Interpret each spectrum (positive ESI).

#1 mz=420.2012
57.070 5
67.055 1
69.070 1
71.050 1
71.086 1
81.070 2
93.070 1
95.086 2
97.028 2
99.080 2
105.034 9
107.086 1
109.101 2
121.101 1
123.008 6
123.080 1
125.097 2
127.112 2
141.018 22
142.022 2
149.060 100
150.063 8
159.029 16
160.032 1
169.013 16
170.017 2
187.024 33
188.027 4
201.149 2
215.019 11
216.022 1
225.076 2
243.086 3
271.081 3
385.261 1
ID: Likely 2-[2-[2-(2-benzoyloxyethoxy)ethoxy]ethoxy]ethyl benzoate, O=C(OCCOCCOCCOCCOC(=O)c1ccccc1)c1ccccc1 (C22H26O7, [M+NH4]+). Class: Benzene and substituted derivatives. Observed at 228 s.
Annotated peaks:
m/z 57.070 C4H9+
m/z 105.034 C7H5O+ benzoyl
m/z 141.018 C6H5O4+
m/z 149.060 C9H9O2+ (*CCOC(=O)c1ccccc1)
m/z 159.029 C6H7O5+
m/z 169.013 C7H5O5+
m/z 187.024 C7H7O6+
m/z 215.019 C8H7O7+
Chance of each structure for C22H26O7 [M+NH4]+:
2-[2-[2-(2-benzoyloxyethoxy)ethoxy]ethoxy]ethyl benzoate, O=C(OCCOCCOCCOCCOC(=O)c1ccccc1)c1ccccc1 0.73
not listed 0.27

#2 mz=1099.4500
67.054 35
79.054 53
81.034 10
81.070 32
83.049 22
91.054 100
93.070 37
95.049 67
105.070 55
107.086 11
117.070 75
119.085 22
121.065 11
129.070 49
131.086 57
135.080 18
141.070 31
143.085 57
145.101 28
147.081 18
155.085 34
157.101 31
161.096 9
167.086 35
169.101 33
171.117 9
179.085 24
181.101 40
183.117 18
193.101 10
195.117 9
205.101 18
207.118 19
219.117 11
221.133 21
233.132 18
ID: Small ions: 171.117 C13H15+, 169.101 C13H13+, 157.101 C12H13+, 155.085 C12H11+, 145.101 C11H13+, 143.085 C11H11+, 141.070 C11H9+, 131.086 C10H11+, 129.070 C10H9+, 119.085 C9H11+, 117.070 C9H9+, 107.086 C8H11+, 105.070 C8H9+, 93.070 C7H9+, 91.054 C7H7+, 81.070 C6H9+, 79.054 C6H7+, 67.054 C5H7+. Observed at 228 s.

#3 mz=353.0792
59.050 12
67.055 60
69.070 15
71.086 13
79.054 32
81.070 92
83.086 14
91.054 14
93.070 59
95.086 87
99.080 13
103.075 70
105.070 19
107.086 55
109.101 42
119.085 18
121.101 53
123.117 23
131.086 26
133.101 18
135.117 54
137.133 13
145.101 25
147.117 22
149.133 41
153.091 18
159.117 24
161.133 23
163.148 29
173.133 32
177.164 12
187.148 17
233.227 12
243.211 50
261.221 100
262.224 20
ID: Small ions: 173.133 C13H17+, 161.133 C12H17+, 159.117 C12H15+, 149.133 C11H17+, 147.117 C11H15+, 145.101 C11H13+, 137.133 C10H17+, 135.117 C10H15+, 133.101 C10H13+, 131.086 C10H11+, 123.117 C9H15+, 119.085 C9H11+, 109.101 C8H13+, 107.086 C8H11+, 105.070 C8H9+, 95.086 C7H11+, 93.070 C7H9+, 91.054 C7H7+, 83.086 C6H11+, 81.070 C6H9+, 79.054 C6H7+, 71.086 C5H11+, 69.070 C5H9+, 67.055 C5H7+, 59.050 C3H7O+. Observed at 229 s.

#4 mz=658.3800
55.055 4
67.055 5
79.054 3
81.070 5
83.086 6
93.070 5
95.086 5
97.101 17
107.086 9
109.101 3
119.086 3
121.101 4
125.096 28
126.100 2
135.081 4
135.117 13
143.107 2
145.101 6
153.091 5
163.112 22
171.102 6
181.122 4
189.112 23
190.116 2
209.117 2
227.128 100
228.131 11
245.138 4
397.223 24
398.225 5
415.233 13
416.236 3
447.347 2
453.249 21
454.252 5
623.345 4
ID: Ion C33H56NO12+, likely [M+NH4]+ of C33H52O12; structure open. This scan alone may not settle the call. Observed at 229 s.
Annotated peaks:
m/z 55.055 C4H7+
m/z 67.055 C5H7+
m/z 81.070 C6H9+
m/z 83.086 C6H11+
m/z 93.070 C7H9+
m/z 95.086 C7H11+
m/z 97.101 C7H13+
m/z 107.086 C8H11+
m/z 135.081 C9H11O+
m/z 135.117 C10H15+
m/z 145.101 C11H13+
m/z 153.091 C9H13O2+
m/z 163.112 C11H15O+
m/z 171.102 C9H15O3+
m/z 181.122 C11H17O2+
m/z 189.112 C9H17O4+
m/z 227.128 C12H19O4+
m/z 397.223 C21H33O7+
m/z 415.233 C21H35O8+
m/z 453.249 C24H37O8+
m/z 623.345 C33H51O11+ (H2O + NH3 lost)

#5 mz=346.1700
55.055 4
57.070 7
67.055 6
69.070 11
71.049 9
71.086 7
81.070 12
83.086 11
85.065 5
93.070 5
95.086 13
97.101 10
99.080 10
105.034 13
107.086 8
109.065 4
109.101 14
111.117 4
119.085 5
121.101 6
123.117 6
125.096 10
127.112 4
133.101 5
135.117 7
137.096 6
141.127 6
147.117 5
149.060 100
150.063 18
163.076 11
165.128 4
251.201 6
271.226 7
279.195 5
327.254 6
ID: Formula candidates: C12H28NO10+ (83% of fragment height). Small ions: 135.117 C10H15+, 123.117 C9H15+, 109.101 C8H13+, 107.086 C8H11+, 97.101 C7H13+, 95.086 C7H11+, 93.070 C7H9+, 83.086 C6H11+, 81.070 C6H9+, 71.086 C5H11+, 71.049 C4H7O+, 69.070 C5H9+, 67.055 C5H7+, 57.070 C4H9+. Observed at 229 s.

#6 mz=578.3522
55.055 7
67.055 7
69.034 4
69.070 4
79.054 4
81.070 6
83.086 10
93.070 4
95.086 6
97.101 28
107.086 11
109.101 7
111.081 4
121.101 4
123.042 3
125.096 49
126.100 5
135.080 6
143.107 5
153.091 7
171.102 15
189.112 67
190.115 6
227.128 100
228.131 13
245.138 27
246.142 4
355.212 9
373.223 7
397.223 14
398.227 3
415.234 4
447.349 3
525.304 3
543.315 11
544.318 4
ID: Ion formula probably C28H52NO11+. Observed at 230 s.
Annotated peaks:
m/z 55.055 C4H7+
m/z 67.055 C5H7+
m/z 69.070 C5H9+
m/z 81.070 C6H9+
m/z 83.086 C6H11+
m/z 93.070 C7H9+
m/z 95.086 C7H11+
m/z 97.101 C7H13+
m/z 107.086 C8H11+
m/z 109.101 C8H13+
m/z 111.081 C7H11O+
m/z 135.080 C9H11O+
m/z 143.107 C8H15O2+
m/z 153.091 C9H13O2+
m/z 171.102 C9H15O3+
m/z 189.112 C9H17O4+
m/z 227.128 C12H19O4+
m/z 245.138 C12H21O5+
m/z 355.212 C19H31O6+
m/z 373.223 C19H33O7+
m/z 415.234 C21H35O8+
m/z 543.315 C28H47O10+ (H2O + NH3 lost)

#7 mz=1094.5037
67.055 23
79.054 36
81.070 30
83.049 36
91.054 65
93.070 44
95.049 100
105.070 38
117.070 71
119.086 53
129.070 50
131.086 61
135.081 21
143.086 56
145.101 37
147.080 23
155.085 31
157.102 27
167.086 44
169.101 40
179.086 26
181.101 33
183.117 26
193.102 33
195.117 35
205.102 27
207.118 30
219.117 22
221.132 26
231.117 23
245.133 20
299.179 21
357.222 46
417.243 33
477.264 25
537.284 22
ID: Small ions: 169.101 C13H13+, 157.102 C12H13+, 155.085 C12H11+, 145.101 C11H13+, 143.086 C11H11+, 135.081 C9H11O+, 131.086 C10H11+, 129.070 C10H9+, 119.086 C9H11+, 117.070 C9H9+, 105.070 C8H9+, 93.070 C7H9+, 91.054 C7H7+, 81.070 C6H9+, 79.054 C6H7+, 67.055 C5H7+. Observed at 230 s.

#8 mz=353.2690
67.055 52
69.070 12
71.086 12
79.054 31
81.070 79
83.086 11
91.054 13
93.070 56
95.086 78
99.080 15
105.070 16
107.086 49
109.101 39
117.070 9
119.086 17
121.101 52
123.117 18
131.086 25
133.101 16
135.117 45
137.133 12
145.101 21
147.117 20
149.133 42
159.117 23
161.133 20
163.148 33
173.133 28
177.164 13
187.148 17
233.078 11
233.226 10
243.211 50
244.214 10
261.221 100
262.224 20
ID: A weak lead: MG 18:3, C21H36O4, [M+H]+. Observed at 232 s.
Annotated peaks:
m/z 67.055 C5H7+
m/z 69.070 C5H9+
m/z 71.086 C5H11+
m/z 79.054 C6H7+
m/z 81.070 C6H9+
m/z 83.086 C6H11+
m/z 91.054 C7H7+
m/z 93.070 C7H9+
m/z 95.086 C7H11+
m/z 99.080 C6H11O+
m/z 105.070 C8H9+
m/z 107.086 C8H11+
m/z 109.101 C8H13+
m/z 117.070 C9H9+
m/z 119.086 C9H11+
m/z 123.117 C9H15+
m/z 131.086 C10H11+
m/z 133.101 C10H13+
m/z 135.117 C10H15+
m/z 137.133 C10H17+
m/z 145.101 C11H13+
m/z 147.117 C11H15+
m/z 149.133 C11H17+
m/z 159.117 C12H15+
m/z 161.133 C12H17+
m/z 163.148 C12H19+
m/z 173.133 C13H17+
m/z 177.164 C13H21+
m/z 187.148 C14H19+
m/z 233.226 C17H29+
m/z 243.211 C18H27+
m/z 261.221 C18H29O+ (C3H8O3 lost)

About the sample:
Source: Homo sapiens
Instrument: Q Exactive
Study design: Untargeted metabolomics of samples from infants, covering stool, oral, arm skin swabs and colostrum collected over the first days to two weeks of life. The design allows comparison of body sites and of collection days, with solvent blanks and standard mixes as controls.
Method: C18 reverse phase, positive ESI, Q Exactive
Material: oral cavity swab
Time: day 3
Extract: ethanol-water (9:1)
Repository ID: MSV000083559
